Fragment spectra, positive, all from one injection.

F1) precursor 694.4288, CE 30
184.0732  100 "C5H15NO4P+"
511.3357  5
185.0766  4
327.1328  4
116.1267  4
86.0968  4
89.0724  4
89.9016  3
Identity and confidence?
Ion formula probably C34H65NO11P+. Another ion of the same compound would help confirm this. RT = 184 s

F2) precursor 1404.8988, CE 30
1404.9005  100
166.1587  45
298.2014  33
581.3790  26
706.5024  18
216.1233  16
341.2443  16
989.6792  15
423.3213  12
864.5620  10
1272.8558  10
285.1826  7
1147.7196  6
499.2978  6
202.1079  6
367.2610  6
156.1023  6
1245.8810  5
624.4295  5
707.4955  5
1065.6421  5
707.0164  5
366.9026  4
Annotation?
Neutral losses: C5H8O4 to 1272.8558. Fragments with one fitting formula: 166.1587 C11H20N+. RT = 184 s

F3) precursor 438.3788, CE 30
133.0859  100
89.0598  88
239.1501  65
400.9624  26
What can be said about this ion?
C23H52NO6+; most likely C23H48O6 as [M+NH4]+. No structure assigned. A better scan would help confirm this. The spectrum may be mixed. RT = 183 s.
Possible structures for C23H48O6 [M+NH4]+ (probability): 2-[2-[2-[2-(2-tridecoxyethoxy)ethoxy]ethoxy]ethoxy]ethanol, CCCCCCCCCCCCCOCCOCCOCCOCCOCCO (30%); not listed (70%)

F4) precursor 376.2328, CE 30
88.1122  100 "C5H14N+"
113.0597  68 "C6H9O2+"
157.0871  65
123.0811  64 "C8H11O+"
99.0443  58 "C5H7O2+"
69.0699  55 "C5H9+"
54.9161  50
Identity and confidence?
Ion formula probably C18H34NO7+. A better scan would help confirm this. RT = 184 s

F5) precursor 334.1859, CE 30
97.0648  100 "C6H9O+"
143.0939  51
115.0758  43 "C6H11O2+"
99.0442  38 "C5H7O2+"
101.0596  36 "C5H9O2+"
141.0908  31 "C8H13O2+"
111.0809  31 "C7H11O+"
153.8263  27
57.0336  26 "C3H5O+"
202.0557  26
131.0711  26
55.0310  24
239.1324  22
Identity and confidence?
The ion is C15H28NO7+. A better scan would help confirm this. RT = 184 s

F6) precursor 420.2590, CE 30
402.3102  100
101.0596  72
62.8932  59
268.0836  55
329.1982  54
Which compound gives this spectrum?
Ion formula probably C20H38NO8+. A better scan would help confirm this. Much of the strong signal is not assigned to this ion. RT = 184 s

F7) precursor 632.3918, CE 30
184.0731  100 "C5H15NO4P+"
632.3865  7 "precursor"
334.7294  4
123.1169  3
102.0910  2
Which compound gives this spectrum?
The ion is C32H59NO9P+. A better scan would help confirm this. RT = 184 s

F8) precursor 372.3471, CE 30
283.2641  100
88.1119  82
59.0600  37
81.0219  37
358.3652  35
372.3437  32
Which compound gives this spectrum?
The ion is C22H46NO3+. A better scan would help confirm this. The spectrum may be mixed. RT = 184 s

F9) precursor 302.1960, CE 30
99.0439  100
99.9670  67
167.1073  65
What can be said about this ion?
Ion formula probably C15H28NO5+. RT = 184 s

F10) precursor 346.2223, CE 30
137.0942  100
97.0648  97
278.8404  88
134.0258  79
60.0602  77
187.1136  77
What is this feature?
Ion formula probably C17H32NO6+. A better scan would help confirm this. Much of the strong signal is not assigned to this ion. RT = 185 s

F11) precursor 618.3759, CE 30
184.0731  100 "C5H15NO4P+"
618.3781  5 "precursor"
184.0522  5
86.0963  2
88.1114  2
Annotation?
Ion formula probably C31H57NO9P+. RT = 184 s

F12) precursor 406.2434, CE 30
338.3975  100
88.1121  95 "C5H14N+"
97.0644  80 "C6H9O+"
123.1170  75 "C9H15+"
Identity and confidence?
The ion is C19H36NO8+. A better scan would help confirm this. RT = 185 s.
Possible structures for C19H35NO8 [M+H]+ (probability): COCC1CC(O)CN1C(=O)CCCCCOC1OC(CO)C(O)C(O)C1C (11%); COC1CC(CO)N(C(=O)CCCCCOC2OC(CO)C(O)C(O)C2C)C1 (5%); not listed (84%)

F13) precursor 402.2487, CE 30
283.2623  100 "C18H35O2+"
88.1115  24 "C5H14N+"
93.9638  16
What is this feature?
Ion formula probably C20H36NO7+. Another ion of the same compound would help confirm this. The spectrum may be mixed. RT = 183 s

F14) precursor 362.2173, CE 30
99.0441  100 "C5H7O2+"
97.0648  86 "C6H9O+"
57.0333  49 "C3H5O+"
108.0113  39
129.0328  38 "C9H5O+"
What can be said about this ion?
The ion is C17H32NO7+. A better scan would help confirm this. RT = 185 s.
Possible structures for C17H28O7 [M+NH4]+ (probability): [6-oxo-6-(2-prop-2-enoyloxyethoxy)hexyl] 6-hydroxyhexanoate, C=CC(=O)OCCOC(=O)CCCCCOC(=O)CCCCCO (35%); not listed (65%)

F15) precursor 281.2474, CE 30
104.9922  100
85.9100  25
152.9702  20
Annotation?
Ion formula probably C18H33O2+. A better scan would help confirm this. Much of the strong signal is not assigned to this ion. The spectrum may be mixed. RT = 183 s

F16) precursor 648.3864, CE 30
184.0732  100 "C5H15NO4P+"
184.0520  4
185.0759  3
494.2780  2
640.5459  2
What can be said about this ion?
Tentatively the lipid PC 24:3;O2 (C32H58NO10P, [M+H]+). RT = 183 s

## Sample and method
Sample origin: Caenorhabditis elegans
Instrument: Thermo Orbitrap ID-X Tribrid
Study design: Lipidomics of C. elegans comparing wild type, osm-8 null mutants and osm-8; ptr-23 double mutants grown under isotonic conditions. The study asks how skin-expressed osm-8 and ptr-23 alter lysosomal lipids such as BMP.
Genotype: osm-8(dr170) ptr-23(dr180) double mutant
Material: whole worms (day 1 adults)
Time: day 1 adult
Method: positive mode lipidomics, C18
Medium: NGM plates with OP50, 51 mM NaCl
Project: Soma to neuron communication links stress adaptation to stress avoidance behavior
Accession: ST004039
